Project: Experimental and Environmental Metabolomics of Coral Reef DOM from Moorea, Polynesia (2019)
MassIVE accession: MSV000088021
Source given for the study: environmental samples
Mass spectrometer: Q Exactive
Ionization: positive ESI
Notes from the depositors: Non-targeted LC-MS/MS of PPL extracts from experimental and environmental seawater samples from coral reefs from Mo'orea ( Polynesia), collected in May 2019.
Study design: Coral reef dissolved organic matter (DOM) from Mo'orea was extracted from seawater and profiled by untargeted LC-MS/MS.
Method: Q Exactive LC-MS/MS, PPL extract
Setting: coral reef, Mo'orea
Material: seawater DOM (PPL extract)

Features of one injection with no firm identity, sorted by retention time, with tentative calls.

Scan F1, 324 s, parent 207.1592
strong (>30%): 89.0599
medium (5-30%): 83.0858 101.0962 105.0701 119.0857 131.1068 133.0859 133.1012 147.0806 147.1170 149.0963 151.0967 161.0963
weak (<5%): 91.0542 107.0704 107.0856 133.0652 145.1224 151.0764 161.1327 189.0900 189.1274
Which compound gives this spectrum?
Likely Triethylene glycol monobutyl ether, CCCCOCCOCCOCCO or a close isomer (C10H22O4, [M+H]+). Class: Organooxygen compounds.
Fragment ions: 151.0967 C6H15O4+; 133.0859 C6H13O3+; 131.1068 C7H15O2+; 119.0857 C9H11+; 107.0856 C8H11+; 105.0701 C8H9+; 101.0962 C6H13O+; 89.0599 C4H9O2+; 83.0858 C6H11+
Ranked candidates for C10H22O4 [M+H]+: Triethylene glycol monobutyl ether, CCCCOCCOCCOCCO (18%); something else (82%)

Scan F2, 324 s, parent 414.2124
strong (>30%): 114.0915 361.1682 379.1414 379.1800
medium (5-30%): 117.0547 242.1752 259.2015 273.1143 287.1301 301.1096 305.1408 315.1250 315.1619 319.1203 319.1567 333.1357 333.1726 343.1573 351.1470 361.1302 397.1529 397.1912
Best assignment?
Ion formula C20H32NO8+; adduct and structure open. A better scan would help confirm this.

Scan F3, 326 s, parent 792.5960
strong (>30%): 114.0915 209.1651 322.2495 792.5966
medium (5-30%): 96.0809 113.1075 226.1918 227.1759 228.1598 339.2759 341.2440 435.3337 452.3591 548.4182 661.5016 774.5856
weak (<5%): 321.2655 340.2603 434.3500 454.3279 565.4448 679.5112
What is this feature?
Precursor loses H2O to 774.5856. Low-mass fragments fit 114.0915 C6H12NO+, 113.1075 C6H13N2+, 96.0809 C6H10N+. No confident formula. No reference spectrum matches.
